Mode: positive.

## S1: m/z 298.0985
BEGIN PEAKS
(105.0669, 12.6) C3H9N2O2+ (C8H7N3OS lost)
(117.9605, 13.5) C2NO3S+ (C9H16N4 lost)
(119.0446, 13.5) C3H7N2O3+ (C8H9N3S lost)
(121.0967, 13.1)
(121.9919, 14.2) C2H4NO3S+ (C9H12N4 lost)
(127.0327, 10.3) C5H7N2S+ (C6H9N3O3 lost)
(134.9447, 9.2)
(136.0623, 100.0) C5H6N5+ (C6H10O3S lost)
(137.0645, 19.5)
(138.0415, 13.3)
(138.0697, 15.8)
(163.1127, 9.4)
(176.8992, 10.6)
(183.8968, 11.7)
(187.1524, 10.8)
(197.8848, 9.4)
(203.9383, 10.6)
(204.9427, 14.2)
(215.9239, 9.4)
(218.9230, 14.9)
(235.0029, 14.9)
(240.8411, 9.9)
(261.9662, 8.9)
(293.0038, 13.1)
(293.1639, 7.3)
END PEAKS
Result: Ion C11H16N5O3S+, likely [M+H]+ of C11H15N5O3S; structure open. This scan alone may not settle the call. Confidence 0.78. Observed at 2.2 min.

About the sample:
Organism listed for the study: Scleractinia
MS platform: maXis
Preparation in this study: Scrapings from ARMS units extracted and analysed by LC-MS/MS on a Bruker maXis qTOF.
Setting: coral reef with pH gradient, Papua New Guinea
Material: ARMS unit scrapings
Method: maXis qTOF LC-MS
Project: Papua New Guinea pH gradient ARMS
Tags: marine, coral, ARMS
